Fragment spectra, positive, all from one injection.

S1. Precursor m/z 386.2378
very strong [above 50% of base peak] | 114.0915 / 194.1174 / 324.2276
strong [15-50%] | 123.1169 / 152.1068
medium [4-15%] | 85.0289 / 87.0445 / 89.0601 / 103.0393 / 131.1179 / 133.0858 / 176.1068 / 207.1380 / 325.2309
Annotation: Composition C16H36NO9+; not identified further. A better scan would help confirm this. Confidence 0.94. Elutes at 116 s.
Assigned peaks: 207.1380 C13H19O2+ | 194.1174 C11H16NO2+ | 176.1068 C11H14NO+ | 152.1068 C9H14NO+ | 133.0858 C6H13O3+ | 123.1169 C9H15+ | 103.0393 C4H7O3+ | 89.0601 C4H9O2+ | 87.0445 C4H7O2+ | 85.0289 C4H5O2+

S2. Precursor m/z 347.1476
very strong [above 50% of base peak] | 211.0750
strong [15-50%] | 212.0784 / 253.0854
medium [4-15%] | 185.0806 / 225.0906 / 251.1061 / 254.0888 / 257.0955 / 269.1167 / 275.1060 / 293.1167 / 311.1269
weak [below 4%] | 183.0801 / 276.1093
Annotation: Tentatively Oc1ccc2cc1-c1cc(ccc1O)CC(O)C(O)CC(O)C(O)C2 or a related isomer (C19H22O6, [M+H]+). Confidence 0.51. Elutes at 119 s.
Ranked candidates for C19H22O6 [M+H]+: 0.35 Oc1ccc2cc1-c1cc(ccc1O)CC(O)C(O)CC(O)C(O)C2 | 0.11 Oc1ccc2cc1-c1cc(ccc1O)CC(O)C(O)C(O)CC(O)C2 | 0.54 not listed
Assigned peaks: 311.1269 C19H19O4+ (loss of 2 H2O) | 293.1167 C19H17O3+ (loss of 3 H2O) | 275.1060 C19H15O2+ (loss of H8O4) | 269.1167 C17H17O3+ (loss of C2H6O3) | 257.0955 C19H13O+ (loss of H10O5) | 253.0854 C16H13O3+ (loss of C3H10O3) | 251.1061 C17H15O2+ (loss of C2H8O4) | 225.0906 C15H13O2+ | 211.0750 C14H11O2+ | 185.0806 C9H13O4+

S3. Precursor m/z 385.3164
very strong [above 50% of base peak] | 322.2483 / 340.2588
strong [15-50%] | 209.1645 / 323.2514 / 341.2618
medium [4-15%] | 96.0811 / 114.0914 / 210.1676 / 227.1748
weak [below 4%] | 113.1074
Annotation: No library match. Formula candidates: C20H41N4O3+ 0.51. The first would be C20H40N4O3 as [M+H]+. Assuming C20H41N4O3+: main product ions: 340.2588 C18H34N3O3+, 322.2483 C18H32N3O2+, 227.1748 C12H23N2O2+, 209.1645 C12H21N2O+, 114.0914 C6H12NO+, 96.0811 C6H10N+. Mass differences fit C2H7N to 340.2588. Elutes at 119 s.

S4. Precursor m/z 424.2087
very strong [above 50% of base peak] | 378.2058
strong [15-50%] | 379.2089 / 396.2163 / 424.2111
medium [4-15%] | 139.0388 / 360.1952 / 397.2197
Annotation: Best ion formula, uncertain: C25H30NO5+. Confidence 0.63. Elutes at 120 s.
Assigned peaks: 424.2111 C25H30NO5+ (precursor) | 396.2163 C24H30NO4+ (loss of CO) | 378.2058 C24H28NO3+ (loss of CH2O2) | 360.1952 C24H26NO2+ (loss of CH2O2 + H2O) | 139.0388 C7H7O3+

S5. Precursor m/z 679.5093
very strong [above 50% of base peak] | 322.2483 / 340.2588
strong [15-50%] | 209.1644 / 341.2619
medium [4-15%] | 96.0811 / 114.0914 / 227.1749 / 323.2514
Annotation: Best ion formula, uncertain: C36H67N6O6+. Confidence 0.81. Elutes at 121 s.
Assigned peaks: 340.2588 C18H34N3O3+ | 322.2483 C18H32N3O2+ | 227.1749 C12H23N2O2+ | 209.1644 C12H21N2O+ | 114.0914 C6H12NO+ | 96.0811 C6H10N+

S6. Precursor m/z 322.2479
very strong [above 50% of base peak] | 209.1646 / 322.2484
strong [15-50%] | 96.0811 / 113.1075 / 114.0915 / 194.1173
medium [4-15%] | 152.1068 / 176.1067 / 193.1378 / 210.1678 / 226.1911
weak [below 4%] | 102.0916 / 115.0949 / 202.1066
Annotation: Best ion formula, uncertain: C18H32N3O2+. Another ion of the same compound would help confirm this. Confidence 0.80. Elutes at 121 s.
Assigned peaks: 322.2484 C18H32N3O2+ (precursor) | 226.1911 C12H24N3O+ (loss of C6H8O) | 209.1646 C12H21N2O+ | 194.1173 C11H16NO2+ | 176.1067 C11H14NO+ | 152.1068 C9H14NO+ | 114.0915 C6H12NO+ | 113.1075 C6H13N2+ | 102.0916 C5H12NO+ | 96.0811 C6H10N+

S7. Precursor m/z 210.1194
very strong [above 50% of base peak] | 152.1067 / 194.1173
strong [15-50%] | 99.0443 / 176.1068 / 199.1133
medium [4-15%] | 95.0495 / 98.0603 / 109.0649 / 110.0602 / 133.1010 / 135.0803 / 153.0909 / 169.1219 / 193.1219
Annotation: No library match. No confident formula. By mass alone: 133.1010 C10H13+. Elutes at 121 s.

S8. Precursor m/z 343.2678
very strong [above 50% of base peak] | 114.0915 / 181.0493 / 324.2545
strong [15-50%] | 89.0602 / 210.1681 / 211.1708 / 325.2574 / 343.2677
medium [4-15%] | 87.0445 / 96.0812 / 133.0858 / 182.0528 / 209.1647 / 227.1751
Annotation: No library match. No confident formula. By mass alone: 133.0858 C6H13O3+, 114.0915 C6H12NO+, 96.0812 C6H10N+, 89.0602 C4H9O2+, 87.0445 C4H7O2+. Elutes at 123 s.

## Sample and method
Species named by the depositors: Bike
MS platform: Q Exactive
Study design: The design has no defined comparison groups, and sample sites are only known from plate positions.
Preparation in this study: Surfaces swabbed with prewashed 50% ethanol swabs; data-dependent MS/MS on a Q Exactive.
Extract: 50% ethanol swab
Material: swab of bike, helmet or lock surface
Setting: bike and helmet surfaces
Data set: Wide MS Course Human Habitat Group 1
MassIVE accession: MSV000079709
